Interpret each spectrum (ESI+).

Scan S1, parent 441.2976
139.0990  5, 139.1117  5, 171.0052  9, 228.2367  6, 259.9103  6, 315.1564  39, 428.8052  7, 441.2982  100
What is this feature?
C26H42NaO4+; most likely C26H42O4 as [M+Na]+. No structure assigned. Likely class: Benzene and substituted derivatives. Eluted at 17.2 min.
Fragment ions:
- 139.1117 = C9H15O+
- 315.1564 = C17H24NaO4+
- 441.2982 = precursor
Possible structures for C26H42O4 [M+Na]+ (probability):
- Diisononyl phthalate, CC(C)CCCCCCOC(=O)c1ccccc1C(=O)OCCCCCCC(C)C: 0.49
- Bis(3,5,5-trimethylhexyl) phthalate, CC(CCOC(=O)c1ccccc1C(=O)OCCC(C)CC(C)(C)C)CC(C)(C)C: 0.05
- bis(2-ethylheptyl) benzene-1,2-dicarboxylate, CCCCCC(CC)COC(=O)c1ccccc1C(=O)OCC(CC)CCCCC: 0.03
- not listed: 0.43

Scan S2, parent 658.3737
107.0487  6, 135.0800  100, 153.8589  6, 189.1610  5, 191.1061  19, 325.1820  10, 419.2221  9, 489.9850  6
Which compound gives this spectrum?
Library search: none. Candidate ion formulas, none certain: C40H52NO7+ 0.65. Top candidate: [M+H]+ of C40H51NO7. Assuming C40H52NO7+: main product ions: 191.1061 C12H15O2+, 135.0800 C9H11O+, 107.0487 C7H7O+. Eluted at 17.2 min.

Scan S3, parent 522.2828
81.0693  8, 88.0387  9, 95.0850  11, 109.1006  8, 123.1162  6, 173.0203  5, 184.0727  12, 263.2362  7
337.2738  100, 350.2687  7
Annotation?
C24H45NO9P+; most likely C24H44NO9P as [M+H]+. No structure assigned. Likely class: Glycerophospholipids. Eluted at 17.3 min.
Fragment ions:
- 81.0693 = C6H9+
- 88.0387 = C3H6NO2+
- 95.0850 = C7H11+
- 109.1006 = C8H13+
- 123.1162 = C9H15+
- 173.0203 = C3H10O6P+
- 184.0727 = C5H15NO4P+
- 263.2362 = C18H31O+
- 350.2687 = C21H36NO3+

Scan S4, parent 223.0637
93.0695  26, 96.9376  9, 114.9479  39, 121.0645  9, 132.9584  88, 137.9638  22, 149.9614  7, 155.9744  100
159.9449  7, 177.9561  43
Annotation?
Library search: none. No formula scored well. By mass alone: 121.0645 C8H9O+, 93.0695 C7H9+. Eluted at 17.2 min.

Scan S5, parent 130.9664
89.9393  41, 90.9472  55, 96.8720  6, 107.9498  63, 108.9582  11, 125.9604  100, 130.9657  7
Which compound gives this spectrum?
Likely inorganic or metal-containing ion. Eluted at 17.9 min.

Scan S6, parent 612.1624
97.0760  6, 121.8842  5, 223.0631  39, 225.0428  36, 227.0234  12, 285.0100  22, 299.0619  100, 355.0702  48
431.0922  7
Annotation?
Likely siloxane background ion. Eluted at 17.1 min.

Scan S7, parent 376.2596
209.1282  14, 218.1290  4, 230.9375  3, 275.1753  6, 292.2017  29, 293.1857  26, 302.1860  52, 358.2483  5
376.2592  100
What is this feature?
Likely CC(C)(C)C(=O)Nc1cc(NC(=O)C(C)(C)C)cc(NC(=O)C(C)(C)C)c1 (C21H33N3O3, [M+H]+). Eluted at 17.3 min.
Fragment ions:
- 209.1282 = C11H17N2O2+
- 218.1290 = C12H16N3O+
- 275.1753 = C16H23N2O2+ from *c1cc(NC(=O)C(C)(C)C)cc(NC(=O)C(C)(C)C)c1
- 292.2017 = C16H26N3O2+ from *Nc1cc(NC(=O)C(C)(C)C)cc(NC(=O)C(C)(C)C)c1
- 293.1857 = C16H25N2O3+ (C5H9N lost)
- 302.1860 = C17H24N3O2+ (C4H10O lost)
- 358.2483 = C21H32N3O2+ (H2O lost)
- 376.2592 = precursor
Possible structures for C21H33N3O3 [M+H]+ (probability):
- CC(C)(C)C(=O)Nc1cc(NC(=O)C(C)(C)C)cc(NC(=O)C(C)(C)C)c1: 0.75
- not listed: 0.25

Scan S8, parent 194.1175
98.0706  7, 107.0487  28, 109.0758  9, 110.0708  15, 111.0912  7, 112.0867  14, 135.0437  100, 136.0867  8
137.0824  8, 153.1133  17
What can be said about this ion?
Tentative composition C11H16NO2+. Eluted at 17.2 min.
Fragment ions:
- 107.0487 = C7H7O+ (C4H9NO lost)
- 135.0437 = C8H7O2+ (C3H9N lost)

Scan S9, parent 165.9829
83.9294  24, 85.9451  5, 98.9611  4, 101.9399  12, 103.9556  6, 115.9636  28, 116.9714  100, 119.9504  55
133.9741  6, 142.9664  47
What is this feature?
Likely inorganic or metal-containing ion. Eluted at 17.4 min.

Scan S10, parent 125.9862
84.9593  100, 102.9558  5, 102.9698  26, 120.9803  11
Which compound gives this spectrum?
Reads as calcium adduct ion (CaC3H4NO2+). Eluted at 17.3 min.

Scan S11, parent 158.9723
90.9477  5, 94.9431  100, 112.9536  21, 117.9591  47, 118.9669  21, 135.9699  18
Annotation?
Likely inorganic or metal-containing ion. Eluted at 17.3 min.

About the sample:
Organism or sample type: Sorghum bicolor
Instrument: Orbitrap Fusion
Sample metadata: material: root; method: HSS T3 reversed-phase LC, positive ESI, Orbitrap Fusion; strain: accession PI29
Dataset: Sorghum Root Metabolomics
Tags: Sorghum, root, plant
